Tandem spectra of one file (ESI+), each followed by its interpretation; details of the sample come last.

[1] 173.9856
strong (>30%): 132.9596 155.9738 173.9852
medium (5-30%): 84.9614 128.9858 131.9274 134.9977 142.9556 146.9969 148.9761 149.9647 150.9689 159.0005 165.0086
Tentative composition C5H4NO4S+. Eluted at 156 s.

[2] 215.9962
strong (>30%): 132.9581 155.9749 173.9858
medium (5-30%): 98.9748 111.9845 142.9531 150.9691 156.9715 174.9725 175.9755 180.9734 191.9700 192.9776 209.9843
Reads as inorganic or metal-containing ion. Eluted at 156 s.

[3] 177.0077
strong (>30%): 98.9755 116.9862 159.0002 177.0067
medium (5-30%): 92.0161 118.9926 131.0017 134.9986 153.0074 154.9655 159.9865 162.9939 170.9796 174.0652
Reads as inorganic or metal-containing ion. Eluted at 156 s.

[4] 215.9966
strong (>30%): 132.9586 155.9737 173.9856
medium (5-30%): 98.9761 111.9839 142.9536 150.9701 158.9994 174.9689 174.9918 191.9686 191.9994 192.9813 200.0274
Reads as inorganic or metal-containing ion. Eluted at 158 s.

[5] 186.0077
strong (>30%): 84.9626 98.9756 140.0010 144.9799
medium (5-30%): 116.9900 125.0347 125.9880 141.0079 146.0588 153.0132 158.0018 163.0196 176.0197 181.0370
Likely calcium adduct ion: CaC6H7N2ONa+. A better scan would help confirm this. Eluted at 159 s.

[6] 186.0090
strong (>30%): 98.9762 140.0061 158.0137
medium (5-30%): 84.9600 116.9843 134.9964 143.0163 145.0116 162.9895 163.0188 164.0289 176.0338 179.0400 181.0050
Likely calcium adduct ion: CaC6H7N2ONa+. A better scan would help confirm this. Eluted at 159 s.

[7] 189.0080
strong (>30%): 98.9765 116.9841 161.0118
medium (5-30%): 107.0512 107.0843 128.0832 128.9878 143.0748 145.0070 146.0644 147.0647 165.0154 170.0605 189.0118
Neutral losses: CO to 161.0118, C2H4O2 to 128.9878. Eluted at 165 s.

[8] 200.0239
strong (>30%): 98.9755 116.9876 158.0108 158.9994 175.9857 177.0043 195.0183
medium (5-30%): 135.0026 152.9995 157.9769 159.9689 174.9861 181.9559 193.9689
Likely calcium adduct ion: CaC6H10NO4+. Eluted at 166 s.

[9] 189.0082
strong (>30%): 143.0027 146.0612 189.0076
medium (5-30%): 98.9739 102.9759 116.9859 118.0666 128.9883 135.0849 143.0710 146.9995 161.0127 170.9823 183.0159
Neutral losses: CO to 161.0127, CH2O2 to 143.0027. Eluted at 166 s.

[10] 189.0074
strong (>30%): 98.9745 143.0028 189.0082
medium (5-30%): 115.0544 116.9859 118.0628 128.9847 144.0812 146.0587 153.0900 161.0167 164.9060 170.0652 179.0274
Neutral losses: CH2O2 to 143.0028. Tentative formulas, best first: C3H11O5P2+, score 0.18. Eluted at 169 s.

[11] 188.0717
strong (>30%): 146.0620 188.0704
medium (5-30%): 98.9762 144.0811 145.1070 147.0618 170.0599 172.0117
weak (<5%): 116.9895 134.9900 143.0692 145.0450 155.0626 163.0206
Composition C11H10NO2+; not identified further. A better scan would help confirm this. Eluted at 175 s.

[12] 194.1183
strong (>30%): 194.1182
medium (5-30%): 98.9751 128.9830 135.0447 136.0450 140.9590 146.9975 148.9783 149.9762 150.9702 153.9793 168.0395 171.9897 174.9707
Tentative composition C11H16NO2+. A better scan would help confirm this. Eluted at 177 s.

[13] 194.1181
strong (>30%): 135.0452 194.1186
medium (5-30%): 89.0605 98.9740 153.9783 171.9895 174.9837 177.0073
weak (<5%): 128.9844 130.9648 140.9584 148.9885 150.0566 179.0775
Tentative composition C11H16NO2+. A better scan would help confirm this. Eluted at 178 s.

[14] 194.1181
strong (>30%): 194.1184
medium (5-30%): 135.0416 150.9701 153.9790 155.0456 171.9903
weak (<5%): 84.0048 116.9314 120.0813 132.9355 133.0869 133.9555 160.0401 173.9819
Composition C11H16NO2+; not identified further. A better scan would help confirm this. Eluted at 185 s.

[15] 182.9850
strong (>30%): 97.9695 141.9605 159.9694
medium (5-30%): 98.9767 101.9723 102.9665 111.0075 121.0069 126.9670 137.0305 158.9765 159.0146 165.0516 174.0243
Likely iron adduct ion: FeC5H7N2O2+. Eluted at 185 s.

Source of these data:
Organism or sample type: Mus musculus
Acquired on: Bruker impact HD (Q-TOF)
Study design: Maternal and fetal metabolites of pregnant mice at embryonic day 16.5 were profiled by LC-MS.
Time: embryonic day 16.5
Study: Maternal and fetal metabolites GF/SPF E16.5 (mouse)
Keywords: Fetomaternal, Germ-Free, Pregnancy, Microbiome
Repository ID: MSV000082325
